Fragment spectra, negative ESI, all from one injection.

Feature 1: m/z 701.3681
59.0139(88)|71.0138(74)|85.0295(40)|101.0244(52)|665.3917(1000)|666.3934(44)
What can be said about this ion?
Losses from the precursor: HCl to 665.3917. Fragments with one fitting formula: 101.0244 C4H5O3-, 71.0138 C3H3O2-, 59.0139 C2H3O2-. CE 27.5.

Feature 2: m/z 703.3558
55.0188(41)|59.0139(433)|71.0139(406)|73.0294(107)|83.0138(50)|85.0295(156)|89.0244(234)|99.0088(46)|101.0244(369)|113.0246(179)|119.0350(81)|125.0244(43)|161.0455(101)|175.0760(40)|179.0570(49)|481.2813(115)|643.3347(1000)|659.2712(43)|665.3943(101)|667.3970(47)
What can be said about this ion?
C34H55O15-; most likely C32H52O13 as [M+CH3COO]-. No structure assigned. (p = 0.87). CE 27.5.
Assigned peaks: m/z 643.3347 C32H51O13- (C2H4O2 lost); m/z 481.2813 C26H41O8-; m/z 175.0760 C11H11O2-; m/z 161.0455 C6H9O5-; m/z 125.0244 C6H5O3-; m/z 119.0350 C4H7O4-; m/z 113.0246 C5H5O3-; m/z 101.0244 C4H5O3-; m/z 99.0088 C4H3O3-; m/z 89.0244 C3H5O3-; m/z 85.0295 C4H5O2-; m/z 83.0138 C4H3O2-; m/z 73.0294 C3H5O2-; m/z 71.0139 C3H3O2-; m/z 59.0139 C2H3O2-; m/z 55.0188 C3H3O-

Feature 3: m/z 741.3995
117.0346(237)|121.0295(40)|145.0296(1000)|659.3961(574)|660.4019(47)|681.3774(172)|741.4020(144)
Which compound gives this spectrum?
Losses from the precursor: C2H4O2 to 681.3774. Tentative formulas, best first: C45H57O9- (93% of fragment height). If right, neutral C45H58O9, [M-H]-. Assuming C45H57O9-: assigned ions: 681.3774 C43H53O7-, 659.3961 C41H55O7-, 145.0296 C9H5O2-, 121.0295 C7H5O2-, 117.0346 C8H5O-. CE 27.5.

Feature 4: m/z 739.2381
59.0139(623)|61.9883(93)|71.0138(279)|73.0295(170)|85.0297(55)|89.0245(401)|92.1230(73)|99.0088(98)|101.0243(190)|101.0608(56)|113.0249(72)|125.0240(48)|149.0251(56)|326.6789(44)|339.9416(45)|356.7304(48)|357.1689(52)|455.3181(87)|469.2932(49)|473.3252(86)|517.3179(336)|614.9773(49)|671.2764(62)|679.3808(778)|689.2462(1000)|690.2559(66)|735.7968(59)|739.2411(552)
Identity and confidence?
Fragments with one fitting formula: 101.0608 C5H9O2-, 101.0243 C4H5O3-, 99.0088 C4H3O3-, 89.0245 C3H5O3-, 85.0297 C4H5O2-, 73.0295 C3H5O2-, 71.0138 C3H3O2-, 59.0139 C2H3O2-. Often a marker: 89.0245 (lactate); isomers are possible. CE 27.5.

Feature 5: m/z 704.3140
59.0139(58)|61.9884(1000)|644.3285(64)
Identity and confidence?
Fragments with one fitting formula: 59.0139 C2H3O2-. Tentative formulas, best first: C32H50NO16- (92% of fragment height). CE 27.5.

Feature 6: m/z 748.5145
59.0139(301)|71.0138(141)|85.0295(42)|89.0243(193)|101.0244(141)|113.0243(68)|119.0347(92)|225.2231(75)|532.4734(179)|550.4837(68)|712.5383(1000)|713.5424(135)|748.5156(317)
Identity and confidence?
Tentatively the lipid HexCer 34:2;O3 (C40H75NO9, [M+Cl]-). (p = 0.54). CE 27.5.
Assigned peaks: m/z 748.5156 C40H75ClNO9- precursor; m/z 712.5383 C40H74NO9- (HCl lost); m/z 550.4837 C34H64NO4-; m/z 532.4734 C34H62NO3-; m/z 119.0347 C4H7O4-; m/z 113.0243 C5H5O3-; m/z 101.0244 C4H5O3-; m/z 89.0243 C3H5O3-; m/z 85.0295 C4H5O2-; m/z 71.0138 C3H3O2-; m/z 59.0139 C2H3O2-

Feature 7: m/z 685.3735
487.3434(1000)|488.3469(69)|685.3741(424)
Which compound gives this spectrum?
[M+Cl]- of C36H58O10; probably CC1(C)CCC2(C(=O)OC3OC(CO)C(O)C(O)C3O)CCC3(C)C(=CCC4C5(C)CC(O)C(O)C(C)(C)C5CCC43C)C2C1O or a near isomer. Class: Prenol lipids. (p = 0.76). CE 27.5.
Assigned peaks: m/z 685.3741 C36H58ClO10- precursor; m/z 487.3434 C30H47O5-
Chance of each structure for C36H58O10 [M+Cl]-: 0.28 Rosamultin, CC1CCC2(C(=O)OC3OC(CO)C(O)C(O)C3O)CCC3(C)C(=CCC4C5(C)CC(O)C(O)C(C)(C)C5CCC43C)C2C1(C)O; 0.14 Pedunculoside, CC1CCC2(C(=O)OC3OC(CO)C(O)C(O)C3O)CCC3(C)C(=CCC4C5(C)CCC(O)C(C)(CO)C5CCC43C)C2C1(C)O; 0.04 CC1(C)CCC2(C(=O)OC3OC(CO)C(O)C(O)C3O)CCC3(C)C(=CCC4C5(C)CC(O)C(O)C(C)(C)C5CCC43C)C2C1O; 0.03 CC1(C)CCC2(C(=O)OC3OC(CO)C(O)C(O)C3O)CCC3(C)C(=CCC4C5(C)CCC(O)C(C)(CO)C5CCC43C)C2C1O; 0.51 other

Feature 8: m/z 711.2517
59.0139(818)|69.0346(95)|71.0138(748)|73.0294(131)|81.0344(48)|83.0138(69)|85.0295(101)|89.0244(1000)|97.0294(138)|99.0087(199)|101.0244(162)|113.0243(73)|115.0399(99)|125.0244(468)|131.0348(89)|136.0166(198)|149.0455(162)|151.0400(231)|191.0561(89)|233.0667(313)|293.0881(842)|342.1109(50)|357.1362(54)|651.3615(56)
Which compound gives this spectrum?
C33H43O17-; most likely C32H42O15 as [M+HCOO]-. No structure assigned. (p = 0.74). CE 27.5.
Assigned peaks: m/z 293.0881 C11H17O9-; m/z 233.0667 C9H13O7-; m/z 191.0561 C7H11O6-; m/z 151.0400 C8H7O3-; m/z 149.0455 C5H9O5-; m/z 136.0166 C7H4O3-•; m/z 131.0348 C5H7O4-; m/z 125.0244 C6H5O3-; m/z 115.0399 C5H7O3-; m/z 113.0243 C5H5O3-; m/z 101.0244 C4H5O3-; m/z 99.0087 C4H3O3-; m/z 97.0294 C5H5O2-; m/z 89.0244 C3H5O3-; m/z 85.0295 C4H5O2-; m/z 83.0138 C4H3O2-; m/z 81.0344 C5H5O-; m/z 73.0294 C3H5O2-; m/z 71.0138 C3H3O2-; m/z 69.0346 C4H5O-; m/z 59.0139 C2H3O2-

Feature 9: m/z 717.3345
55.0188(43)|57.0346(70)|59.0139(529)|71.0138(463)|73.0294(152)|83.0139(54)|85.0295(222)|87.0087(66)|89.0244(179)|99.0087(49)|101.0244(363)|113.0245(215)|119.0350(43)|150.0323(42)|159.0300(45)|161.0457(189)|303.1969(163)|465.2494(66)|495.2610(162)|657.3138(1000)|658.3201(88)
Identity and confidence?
C34H53O16-; most likely C32H50O14 as [M+CH3COO]-. No structure assigned. (p = 0.86). CE 27.5.
Assigned peaks: m/z 657.3138 C32H49O14- (C2H4O2 lost); m/z 495.2610 C26H39O9-; m/z 465.2494 C25H37O8-; m/z 303.1969 C19H27O3-; m/z 161.0457 C6H9O5-; m/z 159.0300 C6H7O5-; m/z 119.0350 C4H7O4-; m/z 113.0245 C5H5O3-; m/z 101.0244 C4H5O3-; m/z 99.0087 C4H3O3-; m/z 89.0244 C3H5O3-; m/z 87.0087 C3H3O3-; m/z 85.0295 C4H5O2-; m/z 83.0139 C4H3O2-; m/z 73.0294 C3H5O2-; m/z 71.0138 C3H3O2-; m/z 59.0139 C2H3O2-; m/z 57.0346 C3H5O-; m/z 55.0188 C3H3O-

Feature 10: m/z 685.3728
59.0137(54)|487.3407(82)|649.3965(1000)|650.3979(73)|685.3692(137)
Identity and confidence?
[M+Cl]- of C36H58O10; a weak lead is CC1(C)CCC2(C(=O)O)CCC3(C)C(=CCC4C5(C)CC(O)C(OC6OC(CO)C(O)C(O)C6O)C(C)(CO)C5CCC43C)C2C1 or something close to it. (p = 0.59). CE 27.5.
Assigned peaks: m/z 685.3692 C36H58ClO10- precursor; m/z 649.3965 C36H57O10- (HCl lost); m/z 487.3407 C30H47O5-; m/z 59.0137 C2H3O2-

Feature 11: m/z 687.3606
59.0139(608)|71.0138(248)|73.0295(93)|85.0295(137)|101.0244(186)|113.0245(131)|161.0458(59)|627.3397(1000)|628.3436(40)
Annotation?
Best ion formula, uncertain: C34H55O14-. (p = 0.51). CE 27.5.
Assigned peaks: m/z 627.3397 C32H51O12- (C2H4O2 lost); m/z 161.0458 C6H9O5-; m/z 113.0245 C5H5O3-; m/z 101.0244 C4H5O3-; m/z 85.0295 C4H5O2-; m/z 73.0295 C3H5O2-; m/z 71.0138 C3H3O2-; m/z 59.0139 C2H3O2-

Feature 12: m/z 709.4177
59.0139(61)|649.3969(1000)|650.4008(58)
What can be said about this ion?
[M+CH3COO]- of C36H58O10; probably CC1(C)CCC2(C(=O)O)CCC3(C)C(=CCC4C5(C)CC(O)C(OC6OC(CO)C(O)C(O)C6O)C(C)(CO)C5CCC43C)C2C1 or a near isomer. (p = 0.77). CE 27.5.
Assigned peaks: m/z 649.3969 C36H57O10- (C2H4O2 lost); m/z 59.0139 C2H3O2-
Chance of each structure for C36H58O10 [M+CH3COO]-: 0.10 CC1(C)CCC2(C(=O)O)CCC3(C)C(=CCC4C5(C)CC(O)C(OC6OC(CO)C(O)C(O)C6O)C(C)(CO)C5CCC43C)C2C1; 0.90 other

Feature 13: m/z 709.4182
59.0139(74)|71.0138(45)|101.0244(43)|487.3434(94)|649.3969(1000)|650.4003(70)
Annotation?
[M+CH3COO]- of C36H58O10; probably CC1(C)CCC2(C(=O)O)CCC3(C)C(=CCC4C5(C)CC(O)C(OC6OC(CO)C(O)C(O)C6O)C(C)(CO)C5CCC43C)C2C1 or a near isomer. (p = 0.77). CE 27.5.
Assigned peaks: m/z 649.3969 C36H57O10- (C2H4O2 lost); m/z 487.3434 C30H47O5-; m/z 101.0244 C4H5O3-; m/z 71.0138 C3H3O2-; m/z 59.0139 C2H3O2-
Chance of each structure for C36H58O10 [M+CH3COO]-: 0.10 CC1(C)CCC2(C(=O)O)CCC3(C)C(=CCC4C5(C)CC(O)C(OC6OC(CO)C(O)C(O)C6O)C(C)(CO)C5CCC43C)C2C1; 0.90 other

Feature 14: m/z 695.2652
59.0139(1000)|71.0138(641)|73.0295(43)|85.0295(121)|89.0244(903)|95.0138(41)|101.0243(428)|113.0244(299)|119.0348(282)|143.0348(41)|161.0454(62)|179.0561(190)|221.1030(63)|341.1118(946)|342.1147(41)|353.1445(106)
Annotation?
Fragments with one fitting formula: 161.0454 C6H9O5-, 119.0348 C4H7O4-, 113.0244 C5H5O3-, 101.0243 C4H5O3-, 89.0244 C3H5O3-, 85.0295 C4H5O2-, 71.0138 C3H3O2-, 59.0139 C2H3O2-. Often a marker: 113.0244 (hexuronic acid or hexose fragment), 89.0244 (lactate); isomers are possible. Tentative formulas, best first: C32H43N2O15- (98% of fragment height). CE 27.5.

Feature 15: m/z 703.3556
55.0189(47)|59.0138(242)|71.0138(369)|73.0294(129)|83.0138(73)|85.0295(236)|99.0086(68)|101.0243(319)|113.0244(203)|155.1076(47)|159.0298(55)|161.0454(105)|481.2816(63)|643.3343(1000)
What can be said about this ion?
C34H55O15-; most likely C32H52O13 as [M+CH3COO]-. No structure assigned. (p = 0.87). CE 27.5.
Assigned peaks: m/z 643.3343 C32H51O13- (C2H4O2 lost); m/z 481.2816 C26H41O8-; m/z 161.0454 C6H9O5-; m/z 159.0298 C6H7O5-; m/z 155.1076 C9H15O2-; m/z 113.0244 C5H5O3-; m/z 101.0243 C4H5O3-; m/z 99.0086 C4H3O3-; m/z 85.0295 C4H5O2-; m/z 83.0138 C4H3O2-; m/z 73.0294 C3H5O2-; m/z 71.0138 C3H3O2-; m/z 59.0138 C2H3O2-; m/z 55.0189 C3H3O-

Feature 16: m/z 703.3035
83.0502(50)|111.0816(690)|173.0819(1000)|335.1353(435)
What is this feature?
Fragments with one fitting formula: 173.0819 C8H13O4-, 111.0816 C7H11O-. Tentative formulas, best first: C30H47N4O15- (95% of fragment height). CE 27.5.

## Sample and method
Organism listed for the study: Manihot esculenta
MS platform: Q Exactive
Dataset: Reference metabolome of Manihot esculenta, several tissues, redundant spectra removed
